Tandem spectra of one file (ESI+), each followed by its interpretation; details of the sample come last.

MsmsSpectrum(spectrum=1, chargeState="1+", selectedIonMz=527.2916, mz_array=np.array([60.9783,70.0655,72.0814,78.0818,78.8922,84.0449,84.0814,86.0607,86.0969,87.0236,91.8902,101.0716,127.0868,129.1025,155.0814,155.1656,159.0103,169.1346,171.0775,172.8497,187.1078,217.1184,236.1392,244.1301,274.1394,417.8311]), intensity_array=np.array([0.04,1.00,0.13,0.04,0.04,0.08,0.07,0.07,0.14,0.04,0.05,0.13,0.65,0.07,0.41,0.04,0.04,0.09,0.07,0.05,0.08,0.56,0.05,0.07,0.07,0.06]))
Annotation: Low-mass fragments fit 129.1025 C6H13N2O+, 127.0868 C6H11N2O+, 101.0716 C4H9N2O+, 86.0969 C5H12N+, 86.0607 C4H8NO+, 84.0814 C5H10N+, 84.0449 C4H6NO+, 72.0814 C4H10N+, 70.0655 C4H8N+. Often a marker: 70.0655 (proline immonium); isomers are possible. Observed at 116 s.

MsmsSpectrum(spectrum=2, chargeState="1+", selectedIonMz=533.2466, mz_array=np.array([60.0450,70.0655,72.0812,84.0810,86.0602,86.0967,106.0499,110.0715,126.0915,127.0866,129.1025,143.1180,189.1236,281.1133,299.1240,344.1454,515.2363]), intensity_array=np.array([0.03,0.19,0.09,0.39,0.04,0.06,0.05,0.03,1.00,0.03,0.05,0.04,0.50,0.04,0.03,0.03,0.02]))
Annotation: Ion C22H37N4O11+, likely [M+H]+ of C22H36N4O11; structure open. Class: Carboxylic acids and derivatives. Estimated probability 0.86. Observed at 242 s.
Peaks:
70.0655 C4H8N+
72.0812 C4H10N+
84.0810 C5H10N+
86.0967 C5H12N+
106.0499 C3H8NO3+
126.0915 C7H12NO+
129.1025 C6H13N2O+
143.1180 C7H15N2O+
189.1236 C8H17N2O3+
281.1133 C13H17N2O5+

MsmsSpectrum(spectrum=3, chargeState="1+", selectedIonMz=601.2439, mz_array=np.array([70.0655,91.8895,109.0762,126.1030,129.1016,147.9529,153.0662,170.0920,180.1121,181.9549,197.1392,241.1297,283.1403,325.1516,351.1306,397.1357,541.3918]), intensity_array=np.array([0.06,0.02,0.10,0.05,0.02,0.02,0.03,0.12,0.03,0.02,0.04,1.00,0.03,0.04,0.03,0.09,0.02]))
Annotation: Low-mass fragments fit 170.0920 C7H12N3O2+, 109.0762 C6H9N2+, 70.0655 C4H8N+. Observed at 103 s.

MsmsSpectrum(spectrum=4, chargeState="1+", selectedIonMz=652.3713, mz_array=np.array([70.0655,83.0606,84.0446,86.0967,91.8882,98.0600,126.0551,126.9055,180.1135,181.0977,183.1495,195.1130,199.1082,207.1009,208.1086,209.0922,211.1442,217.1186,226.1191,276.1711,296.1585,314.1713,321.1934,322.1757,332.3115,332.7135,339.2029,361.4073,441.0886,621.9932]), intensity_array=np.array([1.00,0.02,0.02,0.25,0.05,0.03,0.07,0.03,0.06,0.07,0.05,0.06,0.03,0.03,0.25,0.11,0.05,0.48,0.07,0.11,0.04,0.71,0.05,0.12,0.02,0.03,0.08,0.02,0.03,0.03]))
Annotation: Low-mass fragments fit 126.0551 C6H8NO2+, 86.0967 C5H12N+, 70.0655 C4H8N+. Often a marker: 86.0967 (leucine or isoleucine immonium), 70.0655 (proline immonium); isomers are possible. Observed at 238 s.

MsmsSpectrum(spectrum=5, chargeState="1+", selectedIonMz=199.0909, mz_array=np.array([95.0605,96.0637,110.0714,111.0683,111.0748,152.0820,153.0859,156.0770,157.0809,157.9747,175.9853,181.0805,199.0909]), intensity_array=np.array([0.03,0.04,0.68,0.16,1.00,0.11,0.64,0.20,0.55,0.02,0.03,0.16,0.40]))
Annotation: Composition C8H12N3O3+; not identified further. What was isolated is the M+1 isotope of that ion. Observed at 58 s.

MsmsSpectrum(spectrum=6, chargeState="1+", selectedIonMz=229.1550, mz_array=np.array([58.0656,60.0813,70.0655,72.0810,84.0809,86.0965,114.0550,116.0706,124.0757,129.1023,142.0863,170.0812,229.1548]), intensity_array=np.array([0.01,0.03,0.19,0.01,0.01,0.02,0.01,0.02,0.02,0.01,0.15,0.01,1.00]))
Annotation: Tentatively Tmap, CC(C(=O)N1CCCC1C(=O)[O-])[N+](C)(C)C (C11H21N2O3, [M]+). Class: Carboxylic acids and derivatives. Estimated probability 0.69. Observed at 66 s.
Peaks:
58.0656 C3H8N+
60.0813 C3H10N+
70.0655 C4H8N+
72.0810 C4H10N+
84.0809 C5H10N+
86.0965 C5H12N+
114.0550 C5H8NO2+
116.0706 C5H10NO2+
124.0757 C7H10NO+
129.1023 C6H13N2O+
142.0863 C7H12NO2+
170.0812 C8H12NO3+
229.1548 C11H21N2O3+ (precursor)
Ranked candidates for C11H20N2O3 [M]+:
Tmap, CC(C(=O)N1CCCC1C(=O)[O-])[N+](C)(C)C: 0.69
something else: 0.31

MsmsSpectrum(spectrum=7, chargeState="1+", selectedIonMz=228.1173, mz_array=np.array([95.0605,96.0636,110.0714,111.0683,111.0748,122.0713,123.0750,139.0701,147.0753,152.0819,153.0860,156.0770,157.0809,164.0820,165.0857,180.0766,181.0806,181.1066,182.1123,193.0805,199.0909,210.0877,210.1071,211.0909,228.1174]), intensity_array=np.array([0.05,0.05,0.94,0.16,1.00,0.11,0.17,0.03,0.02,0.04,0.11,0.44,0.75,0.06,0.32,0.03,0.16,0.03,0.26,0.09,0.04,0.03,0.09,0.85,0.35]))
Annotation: Composition C9H15N4O3+; not identified further. What was isolated is the M+1 isotope of that ion. Observed at 60 s.

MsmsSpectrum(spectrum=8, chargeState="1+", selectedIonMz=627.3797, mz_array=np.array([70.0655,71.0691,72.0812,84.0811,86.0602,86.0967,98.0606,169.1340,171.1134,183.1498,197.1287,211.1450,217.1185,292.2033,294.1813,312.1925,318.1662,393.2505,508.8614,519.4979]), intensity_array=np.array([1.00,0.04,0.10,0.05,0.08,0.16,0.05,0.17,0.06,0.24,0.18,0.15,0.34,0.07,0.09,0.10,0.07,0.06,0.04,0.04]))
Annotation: Low-mass fragments fit 171.1134 C8H15N2O2+, 169.1340 C9H17N2O+, 86.0967 C5H12N+, 86.0602 C4H8NO+, 72.0812 C4H10N+, 70.0655 C4H8N+. Often a marker: 86.0967 (leucine or isoleucine immonium), 70.0655 (proline immonium); isomers are possible. Candidate ion formulas, none certain: C31H55N4O7S+ (91% of fragment height). Observed at 249 s.

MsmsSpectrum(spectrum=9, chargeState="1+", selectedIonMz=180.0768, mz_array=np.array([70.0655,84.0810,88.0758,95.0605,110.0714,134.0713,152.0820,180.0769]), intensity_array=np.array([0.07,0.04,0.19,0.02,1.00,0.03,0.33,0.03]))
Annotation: [M+H-H2O]+ of C8H11N3O3; a weak lead is N-Acetylhistidine, CC(=O)NC(Cc1cnc[nH]1)C(=O)O or something close to it. Estimated probability 0.54. Observed at 58 s.
Peaks:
70.0655 C4H8N+
110.0714 C5H8N3+
152.0820 C7H10N3O+
180.0769 C8H10N3O2+ (precursor)
Ranked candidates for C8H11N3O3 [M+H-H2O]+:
N-Acetylhistidine, CC(=O)NC(Cc1cnc[nH]1)C(=O)O: 0.48
something else: 0.52

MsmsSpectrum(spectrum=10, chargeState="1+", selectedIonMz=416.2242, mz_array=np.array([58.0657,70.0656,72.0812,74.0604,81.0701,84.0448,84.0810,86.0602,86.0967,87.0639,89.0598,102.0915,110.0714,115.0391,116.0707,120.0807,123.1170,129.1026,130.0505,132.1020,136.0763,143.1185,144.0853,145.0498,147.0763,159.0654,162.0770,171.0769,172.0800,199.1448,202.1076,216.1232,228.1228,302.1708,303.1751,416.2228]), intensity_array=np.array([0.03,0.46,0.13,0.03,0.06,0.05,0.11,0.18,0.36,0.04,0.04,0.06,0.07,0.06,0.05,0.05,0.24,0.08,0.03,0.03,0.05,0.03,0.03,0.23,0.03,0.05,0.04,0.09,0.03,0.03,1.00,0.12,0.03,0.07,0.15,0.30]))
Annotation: Low-mass fragments fit 171.0769 C7H11N2O3+, 145.0498 C6H9O4+, 129.1026 C6H13N2O+, 123.1170 C9H15+, 120.0807 C8H10N+, 115.0391 C5H7O3+, 110.0714 C5H8N3+, 102.0915 C5H12NO+, 86.0967 C5H12N+, 86.0602 C4H8NO+, 84.0810 C5H10N+, 81.0701 C6H9+, 72.0812 C4H10N+, 70.0656 C4H8N+. Often a marker: 86.0967 (leucine or isoleucine immonium), 70.0656 (proline immonium); isomers are possible. Observed at 282 s.

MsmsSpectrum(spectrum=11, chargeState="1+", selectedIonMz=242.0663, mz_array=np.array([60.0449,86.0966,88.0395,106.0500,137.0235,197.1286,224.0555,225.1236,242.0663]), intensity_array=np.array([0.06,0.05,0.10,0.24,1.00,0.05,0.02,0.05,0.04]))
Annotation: Tentatively N-(2,3-Dihydroxybenzoyl)-serine, O=C(NC(CO)C(=O)O)c1cccc(O)c1O (C10H11NO6, [M+H]+). Class: Carboxylic acids and derivatives. Estimated probability 0.52. Observed at 214 s.
Peaks:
60.0449 C2H6NO+
88.0395 C3H6NO2+
106.0500 C3H8NO3+
137.0235 C7H5O3+
242.0663 C10H12NO6+ (precursor)
Ranked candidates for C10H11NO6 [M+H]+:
N-(2,3-Dihydroxybenzoyl)-serine, O=C(NC(CO)C(=O)O)c1cccc(O)c1O: 0.52
2-[(2,4-dihydroxybenzoyl)amino]-3-hydroxypropanoic acid, O=C(NC(CO)C(=O)O)c1ccc(O)cc1O: 0.14
2-[(2,6-dihydroxybenzoyl)amino]-3-hydroxypropanoic acid, O=C(NC(CO)C(=O)O)c1c(O)cccc1O: 0.07
something else: 0.27

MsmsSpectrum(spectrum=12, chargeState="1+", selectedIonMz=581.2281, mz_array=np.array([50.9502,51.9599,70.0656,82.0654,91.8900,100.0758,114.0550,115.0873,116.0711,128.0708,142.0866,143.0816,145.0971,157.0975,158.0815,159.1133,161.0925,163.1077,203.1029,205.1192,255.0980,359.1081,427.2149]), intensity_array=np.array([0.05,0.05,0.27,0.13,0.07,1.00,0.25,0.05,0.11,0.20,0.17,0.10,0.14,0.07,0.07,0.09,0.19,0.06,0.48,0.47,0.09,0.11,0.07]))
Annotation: Low-mass fragments fit 163.1077 C6H15N2O3+, 161.0925 C6H13N2O3+, 159.1133 C7H15N2O2+, 158.0815 C7H12NO3+, 157.0975 C7H13N2O2+, 145.0971 C6H13N2O2+, 143.0816 C6H11N2O2+, 142.0866 C7H12NO2+, 128.0708 C6H10NO2+, 116.0711 C5H10NO2+, 115.0873 C5H11N2O+, 114.0550 C5H8NO2+, 100.0758 C5H10NO+, 82.0654 C5H8N+, 70.0656 C4H8N+. Often a marker: 70.0656 (proline immonium); isomers are possible. Candidate ion formulas, none certain: C34H33N2O7+ (97% of fragment height). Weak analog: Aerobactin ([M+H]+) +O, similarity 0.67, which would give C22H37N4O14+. Observed at 218 s.

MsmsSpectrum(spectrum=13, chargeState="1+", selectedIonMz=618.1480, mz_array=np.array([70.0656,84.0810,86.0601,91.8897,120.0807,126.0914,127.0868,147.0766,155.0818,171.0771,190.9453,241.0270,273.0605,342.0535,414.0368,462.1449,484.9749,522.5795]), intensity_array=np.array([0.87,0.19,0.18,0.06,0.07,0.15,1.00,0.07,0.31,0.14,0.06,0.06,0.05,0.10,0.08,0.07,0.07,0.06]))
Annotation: Low-mass fragments fit 171.0771 C7H11N2O3+, 155.0818 C7H11N2O2+, 147.0766 C5H11N2O3+, 127.0868 C6H11N2O+, 126.0914 C7H12NO+, 120.0807 C8H10N+, 86.0601 C4H8NO+, 84.0810 C5H10N+, 70.0656 C4H8N+. Often a marker: 84.0810 (lysine or pipecolate immonium), 70.0656 (proline immonium); isomers are possible. Observed at 219 s.

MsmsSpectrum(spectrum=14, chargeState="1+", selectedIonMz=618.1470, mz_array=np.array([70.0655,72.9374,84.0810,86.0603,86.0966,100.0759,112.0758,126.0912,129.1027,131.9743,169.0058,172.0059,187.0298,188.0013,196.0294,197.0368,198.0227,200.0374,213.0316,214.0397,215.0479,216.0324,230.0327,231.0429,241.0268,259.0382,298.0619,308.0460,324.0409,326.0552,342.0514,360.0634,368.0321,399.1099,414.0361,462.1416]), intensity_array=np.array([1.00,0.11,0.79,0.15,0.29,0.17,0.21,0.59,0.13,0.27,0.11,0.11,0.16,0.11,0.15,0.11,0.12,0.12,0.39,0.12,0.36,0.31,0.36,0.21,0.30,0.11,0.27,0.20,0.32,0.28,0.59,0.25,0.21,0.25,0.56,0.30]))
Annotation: Low-mass fragments fit 129.1027 C6H13N2O+, 112.0758 C6H10NO+, 100.0759 C5H10NO+, 86.0966 C5H12N+, 86.0603 C4H8NO+, 84.0810 C5H10N+, 70.0655 C4H8N+. Often a marker: 86.0966 (leucine or isoleucine immonium), 84.0810 (lysine or pipecolate immonium), 70.0655 (proline immonium); isomers are possible. Observed at 281 s.

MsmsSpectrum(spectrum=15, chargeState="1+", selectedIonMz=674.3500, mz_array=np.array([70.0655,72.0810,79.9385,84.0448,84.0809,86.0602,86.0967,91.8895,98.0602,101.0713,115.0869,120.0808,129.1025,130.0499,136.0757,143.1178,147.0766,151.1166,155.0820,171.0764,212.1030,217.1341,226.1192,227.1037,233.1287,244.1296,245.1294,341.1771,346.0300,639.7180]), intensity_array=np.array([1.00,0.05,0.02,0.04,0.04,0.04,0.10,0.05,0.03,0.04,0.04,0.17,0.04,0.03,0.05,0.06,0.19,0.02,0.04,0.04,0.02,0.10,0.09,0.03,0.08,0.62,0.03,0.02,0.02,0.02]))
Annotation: [M+H]+ of C32H47N7O9; a weak lead is CC(N)C(=O)NC(C(=O)N1CCCC1C(=O)NC(Cc1ccc(O)cc1)C(=O)N1CCCC1C(=O)NC(CCC(N)=O)C(=O)O)C(C)C or something close to it. Class: Carboxylic acids and derivatives. Estimated probability 0.52. Observed at 284 s.
Peaks:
70.0655 C4H8N+
72.0810 C4H10N+
84.0448 C4H6NO+
86.0602 C4H8NO+
86.0967 C5H12N+
120.0808 C8H10N+
136.0757 C8H10NO+
143.1178 C7H15N2O+
147.0766 C5H11N2O3+
217.1341 C13H17N2O+
226.1192 C10H16N3O3+
233.1287 C13H17N2O2+
244.1296 C10H18N3O4+
Ranked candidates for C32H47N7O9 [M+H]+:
CC(N)C(=O)NC(C(=O)N1CCCC1C(=O)NC(Cc1ccc(O)cc1)C(=O)N1CCCC1C(=O)NC(CCC(N)=O)C(=O)O)C(C)C: 0.36
something else: 0.64

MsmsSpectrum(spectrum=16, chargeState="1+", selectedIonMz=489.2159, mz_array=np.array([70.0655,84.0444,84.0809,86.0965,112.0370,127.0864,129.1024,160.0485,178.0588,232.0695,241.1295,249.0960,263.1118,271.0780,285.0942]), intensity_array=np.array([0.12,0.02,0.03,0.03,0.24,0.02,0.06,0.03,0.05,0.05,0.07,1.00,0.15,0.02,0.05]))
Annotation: Low-mass fragments fit 129.1024 C6H13N2O+, 70.0655 C4H8N+. Observed at 65 s.

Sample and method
Source given for the study: 818|Bacteroides thetaiotaomicron
Mass spectrometer: Q Exactive
Extract: C18 SPE, methanol-water (1:1)
Time: 72 h
Treatment: Beef extract
Method: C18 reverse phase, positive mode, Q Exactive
Medium: PSB
Title: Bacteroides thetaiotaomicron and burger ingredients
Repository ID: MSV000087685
